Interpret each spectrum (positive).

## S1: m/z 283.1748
  65.901|4
  86.966|4
  89.060|100 (C4H9O2+)
  89.096|4
  96.893|7
  133.086|30 (C6H13O3+)
  140.927|5
  192.895|6
  245.127|8
  247.123|18
Result: Tentatively Hexaethylene glycol, OCCOCCOCCOCCOCCOCCO (C12H26O7, [M+H]+). Class: Organooxygen compounds. Eluted at 3.7 min.
Structure candidates for C12H26O7 [M+H]+, most likely first: 64% Hexaethylene glycol, OCCOCCOCCOCCOCCOCCO | 36% none of these

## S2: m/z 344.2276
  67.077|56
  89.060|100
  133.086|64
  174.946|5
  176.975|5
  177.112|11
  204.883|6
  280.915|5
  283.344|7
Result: By mass alone: 133.086 C6H13O3+, 89.060 C4H9O2+. Commonly read as 133.086 (polyethylene glycol unit), 89.060 (polyethylene glycol unit), though other structures fit. Eluted at 4.0 min.

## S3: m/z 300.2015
  77.950|5
  86.097|5
  89.060|100 (C4H9O2+ from *CCOCCO)
  106.985|5
  133.086|65 (C6H13O3+ from *CCOCCOCCO)
  136.062|22
  177.112|11
  252.868|7
  256.030|6
  276.874|8
Result: [M+NH4]+ of C12H26O7, probably Hexaethylene glycol, OCCOCCOCCOCCOCCOCCO. Class: Organooxygen compounds. Eluted at 4.1 min.
Structure candidates for C12H26O7 [M+NH4]+, most likely first: 89% Hexaethylene glycol, OCCOCCOCCOCCOCCOCCO | 11% none of these

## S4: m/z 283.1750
  62.034|3
  89.060|100 (C4H9O2+)
  96.941|3
  133.086|36 (C6H13O3+)
  148.017|3
  242.027|3
Result: Tentatively Hexaethylene glycol, OCCOCCOCCOCCOCCOCCO (C12H26O7, [M+H]+). Eluted at 4.2 min.
Structure candidates for C12H26O7 [M+H]+, most likely first: 64% Hexaethylene glycol, OCCOCCOCCOCCOCCOCCO | 36% none of these

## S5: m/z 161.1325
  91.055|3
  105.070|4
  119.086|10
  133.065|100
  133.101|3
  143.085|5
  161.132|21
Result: Composition C12H17+; not identified further. Eluted at 4.2 min.

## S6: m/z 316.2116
  57.071|4 (C4H9+)
  87.058|4
  90.076|4
  96.890|4
  98.058|4
  98.132|4
  102.092|6 (C5H12NO+)
  159.065|9 (C7H11O4+)
  164.098|5
  172.221|4
  176.092|31 (C7H14NO4+)
  216.123|100 (C10H18NO4+)
  220.011|4
  316.212|85 (C16H30NO5+ precursor)
Result: Tentatively COC(=O)CCC(=O)OCCN1C(C)(C)CC(O)CC1(C)C (C16H29NO5, [M+H]+). Eluted at 4.3 min.
Structure candidates for C16H29NO5 [M+H]+, most likely first: 61% COC(=O)CCC(=O)OCCN1C(C)(C)CC(O)CC1(C)C | 6% C=C(CC(=O)OC)OOCCN1C(C)(C)CC(O)CC1(C)C | 3% COC(=O)CCC(=O)OCCN1C(C)(C)CCC(O)C1(C)C | 30% none of these

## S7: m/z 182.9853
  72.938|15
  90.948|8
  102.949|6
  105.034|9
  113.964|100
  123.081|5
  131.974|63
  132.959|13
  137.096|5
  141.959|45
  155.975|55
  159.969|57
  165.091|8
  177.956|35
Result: Probably not a sample metabolite as such: iron adduct ion, FeC5H7N2O2+. Eluted at 4.6 min.

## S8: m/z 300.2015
  85.096|1
  86.097|7
  87.045|3
  89.060|100 (C4H9O2+)
  107.071|2
  133.086|63 (C6H13O3+)
  136.062|24
  137.065|1
  151.096|2
  177.112|13
  190.832|1
  206.154|1
  239.149|2
  283.175|12
Result: Tentatively Hexaethylene glycol, OCCOCCOCCOCCOCCOCCO (C12H26O7, [M+NH4]+). Eluted at 4.7 min.
Structure candidates for C12H26O7 [M+NH4]+, most likely first: 61% Hexaethylene glycol, OCCOCCOCCOCCOCCOCCO | 39% none of these

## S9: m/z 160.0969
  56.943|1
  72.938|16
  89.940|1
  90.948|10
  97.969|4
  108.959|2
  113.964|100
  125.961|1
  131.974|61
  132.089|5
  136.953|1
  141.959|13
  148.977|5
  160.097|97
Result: Tentative composition C7H14NO3+. The call may need more than this one scan. Much of the strong signal is not assigned to this ion. Eluted at 4.7 min.

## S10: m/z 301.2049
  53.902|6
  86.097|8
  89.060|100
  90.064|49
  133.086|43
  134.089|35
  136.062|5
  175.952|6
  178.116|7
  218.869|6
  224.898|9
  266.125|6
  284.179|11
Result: [M+NH4]+ of C12H26O7, probably Hexaethylene glycol, OCCOCCOCCOCCOCCOCCO. The selected precursor is its M+1 isotope peak. Eluted at 4.7 min.

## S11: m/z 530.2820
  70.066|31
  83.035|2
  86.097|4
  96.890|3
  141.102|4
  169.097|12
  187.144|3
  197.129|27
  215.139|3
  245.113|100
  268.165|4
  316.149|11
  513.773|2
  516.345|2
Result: By mass alone: 70.066 C4H8N+. Commonly read as 70.066 (proline immonium), though other structures fit. Eluted at 4.8 min.

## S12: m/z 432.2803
  66.981|14
  66.983|15
  89.060|100 (C4H9O2+)
  98.985|32
  133.086|62 (C6H13O3+)
  177.112|15 (C8H17O4+)
  206.152|2
  221.902|2
  385.113|3
Result: [M+NH4]+ of C18H38O10; probably Nonaethylene glycol, OCCOCCOCCOCCOCCOCCOCCOCCOCCO or a near isomer. Eluted at 4.8 min.
Structure candidates for C18H38O10 [M+NH4]+, most likely first: 42% Nonaethylene glycol, OCCOCCOCCOCCOCCOCCOCCOCCOCCO | 58% none of these

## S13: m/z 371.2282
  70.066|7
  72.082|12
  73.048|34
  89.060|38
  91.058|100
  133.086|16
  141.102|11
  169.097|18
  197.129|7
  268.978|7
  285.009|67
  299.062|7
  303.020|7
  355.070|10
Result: Reads as siloxane background ion. Eluted at 4.8 min.

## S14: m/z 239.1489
  53.909|1
  53.923|2
  67.925|11
  67.927|2
  89.060|100 (C4H9O2+ from *CCOCCO)
  107.071|2
  133.086|29 (C6H13O3+ from *CCOCCOCCO)
  151.097|2
  156.997|2
  192.851|2
  202.025|2
  234.796|2
Result: [M+H]+ of C10H22O6, probably pentaethylene glycol, OCCOCCOCCOCCOCCO. Eluted at 4.8 min.
Structure candidates for C10H22O6 [M+H]+, most likely first: 88% pentaethylene glycol, OCCOCCOCCOCCOCCO | 12% none of these

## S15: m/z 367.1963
  69.034|46 (C4H5O+)
  83.050|15 (C5H7O+)
  87.045|79 (C4H7O2+)
  89.060|100 (C4H9O2+)
  99.045|34 (C5H7O2+)
  107.071|5 (C4H11O3+)
  111.044|68 (C6H7O2+)
  125.060|11 (C7H9O2+)
  129.055|6 (C6H9O3+)
  131.071|23 (C6H11O3+)
  133.086|36 (C6H13O3+)
  151.097|5 (C6H15O4+)
  155.070|21 (C8H11O3+)
  175.096|6 (C8H15O4+)
Result: Ion C16H31O9+, likely [M+H]+ of C16H30O9; structure open. Eluted at 4.9 min.
Structure candidates for C16H30O9 [M+H]+, most likely first: 40% OCCOCCOCCOC=COC=COCCOCCOCCO | 6% OCCOCCOCCOC1COC2C(OCCOCCO)COC12 (in silico) | 54% none of these

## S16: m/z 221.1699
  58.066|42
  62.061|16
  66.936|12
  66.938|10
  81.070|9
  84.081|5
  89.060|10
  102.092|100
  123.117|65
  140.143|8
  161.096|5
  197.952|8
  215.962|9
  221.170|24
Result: By mass alone: 102.092 C5H12NO+. Eluted at 4.9 min.

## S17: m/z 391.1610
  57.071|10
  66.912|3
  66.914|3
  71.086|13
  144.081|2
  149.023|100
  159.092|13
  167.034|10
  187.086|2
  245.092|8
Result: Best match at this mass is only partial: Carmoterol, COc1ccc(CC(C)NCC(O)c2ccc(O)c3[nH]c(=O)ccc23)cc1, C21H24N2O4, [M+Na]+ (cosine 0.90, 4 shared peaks). Tentative formulas, best first: C18H23N4O6+, score 0.52. If right, neutral C18H22N4O6, [M+H]+. If C18H23N4O6+: fragments: 245.092 C13H13N2O3+, 167.034 C8H7O4+, 159.092 C10H11N2+, 149.023 C8H5O3+, 71.086 C5H11+, 57.071 C4H9+. Eluted at 4.9 min.

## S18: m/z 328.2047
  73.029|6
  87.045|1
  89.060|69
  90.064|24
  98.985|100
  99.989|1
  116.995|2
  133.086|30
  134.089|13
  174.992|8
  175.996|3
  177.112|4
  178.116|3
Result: By mass alone: 89.060 C4H9O2+, 73.029 C3H5O2+. Commonly read as 89.060 (polyethylene glycol unit), though other structures fit. Eluted at 5.0 min.

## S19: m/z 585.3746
  69.940|4
  70.058|4
  96.890|8
  102.092|100 (C5H12NO+)
  123.117|7 (C9H15+)
  128.107|6 (C7H14NO+)
  180.232|4
  202.108|41 (C9H16NO4+)
  284.186|15 (C15H26NO4+)
  302.844|4
  385.269|19
  426.269|4
  531.762|4
  585.374|21 (C30H53N2O9+ precursor)
Result: Tentative composition C30H53N2O9+. Eluted at 5.0 min.
Structure candidates for C30H52N2O9 [M+H]+, most likely first: 10% CC1(C)CC(OC(=O)CCC(=O)OC2CC(C)(C)N(CCOC(=O)CCC(=O)O)C(C)(C)C2)CC(C)(C)N1CCO (in silico) | 90% none of these

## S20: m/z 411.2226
  69.034|24 (C4H5O+)
  73.029|5 (C3H5O2+)
  83.050|15 (C5H7O+)
  87.045|58 (C4H7O2+)
  89.060|100 (C4H9O2+)
  96.893|4
  99.045|29 (C5H7O2+)
  107.071|11 (C4H11O3+)
  111.044|58 (C6H7O2+)
  125.060|7 (C7H9O2+)
  129.055|4
  131.070|15 (C6H11O3+)
  133.086|45 (C6H13O3+)
  155.070|21 (C8H11O3+)
Result: Ion C18H35O10+, likely [M+H]+ of C18H34O10; structure open. Eluted at 5.1 min.
Structure candidates for C18H34O10 [M+H]+, most likely first: 10% OCCOCCOCCOC1COC2C(OCCOCCOCCO)COC12 (in silico) | 90% none of these

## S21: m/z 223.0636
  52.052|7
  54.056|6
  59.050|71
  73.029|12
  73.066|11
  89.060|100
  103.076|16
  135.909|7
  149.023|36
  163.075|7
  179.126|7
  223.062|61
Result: By mass alone: 103.076 C5H11O2+, 89.060 C4H9O2+, 73.066 C4H9O+, 73.029 C3H5O2+, 59.050 C3H7O+. Commonly read as 89.060 (polyethylene glycol unit), though other structures fit. Eluted at 5.1 min.

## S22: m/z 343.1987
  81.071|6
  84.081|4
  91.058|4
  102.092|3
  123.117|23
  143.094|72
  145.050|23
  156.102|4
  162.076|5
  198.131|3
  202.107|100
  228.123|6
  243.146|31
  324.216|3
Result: By mass alone: 123.117 C9H15+, 81.071 C6H9+. Eluted at 5.2 min.

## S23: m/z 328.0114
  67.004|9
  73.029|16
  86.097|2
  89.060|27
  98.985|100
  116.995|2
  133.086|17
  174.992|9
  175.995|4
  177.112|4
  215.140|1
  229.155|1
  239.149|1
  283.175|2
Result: By mass alone: 89.060 C4H9O2+, 73.029 C3H5O2+. Commonly read as 89.060 (polyethylene glycol unit), though other structures fit. Eluted at 5.2 min.

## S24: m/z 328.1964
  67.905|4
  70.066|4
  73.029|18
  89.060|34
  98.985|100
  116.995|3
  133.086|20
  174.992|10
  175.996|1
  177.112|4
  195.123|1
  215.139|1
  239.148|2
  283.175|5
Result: Composition C13H30NO8+; not identified further. Much of the strong signal is not assigned to this ion. Eluted at 5.2 min.

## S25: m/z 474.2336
  81.070|4 (C6H9+)
  89.060|8 (C4H9O2+)
  115.040|5 (C5H7O3+)
  123.117|42 (C9H15+)
  133.086|5 (C6H13O3+)
  159.065|10 (C7H11O4+)
  176.092|3
  202.107|3
  203.055|11 (C8H11O6+)
  216.123|100 (C10H18NO4+)
  220.082|3
  260.113|72 (C11H18NO6+)
  286.128|3
  474.233|13 (C22H36NO10+ precursor)
Result: Tentative composition C22H36NO10+. Eluted at 5.3 min.

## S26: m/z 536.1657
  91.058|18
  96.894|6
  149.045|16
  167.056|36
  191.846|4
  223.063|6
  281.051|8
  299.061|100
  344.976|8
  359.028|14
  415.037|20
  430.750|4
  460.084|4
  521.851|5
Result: Reads as siloxane background ion. Eluted at 5.3 min.

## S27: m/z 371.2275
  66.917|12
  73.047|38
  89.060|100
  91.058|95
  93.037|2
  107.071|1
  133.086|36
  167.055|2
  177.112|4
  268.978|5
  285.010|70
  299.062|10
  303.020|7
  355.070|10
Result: Reads as siloxane background ion. Eluted at 5.3 min.

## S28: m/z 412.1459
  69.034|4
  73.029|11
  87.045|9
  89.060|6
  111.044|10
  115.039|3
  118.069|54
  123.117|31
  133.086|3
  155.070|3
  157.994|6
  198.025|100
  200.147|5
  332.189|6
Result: Tentative formulas, best first: C19H27ClN3O3S+, score 0.10. By mass alone: 123.117 C9H15+, 111.044 C6H7O2+, 89.060 C4H9O2+, 87.045 C4H7O2+, 73.029 C3H5O2+. Eluted at 5.4 min.

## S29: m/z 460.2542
  73.029|3
  84.081|2
  89.060|42 (C4H9O2+)
  102.092|6 (C5H12NO+)
  123.117|32 (C9H15+)
  133.086|20 (C6H13O3+)
  145.050|6 (C6H9O4+)
  159.065|9 (C7H11O4+)
  176.092|3
  177.112|3
  216.123|100 (C10H18NO4+)
  242.139|4
  246.134|41 (C11H20NO5+)
  460.254|11 (C22H38NO9+ precursor)
Result: Tentative composition C22H38NO9+. This scan alone may not settle the call. Eluted at 5.4 min.

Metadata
Organism listed for the study: Bathymodiolus antarcticus|1684310
Acquired on: Q Exactive
Preparation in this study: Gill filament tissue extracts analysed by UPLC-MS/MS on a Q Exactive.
Run details: material: gill filament
Study: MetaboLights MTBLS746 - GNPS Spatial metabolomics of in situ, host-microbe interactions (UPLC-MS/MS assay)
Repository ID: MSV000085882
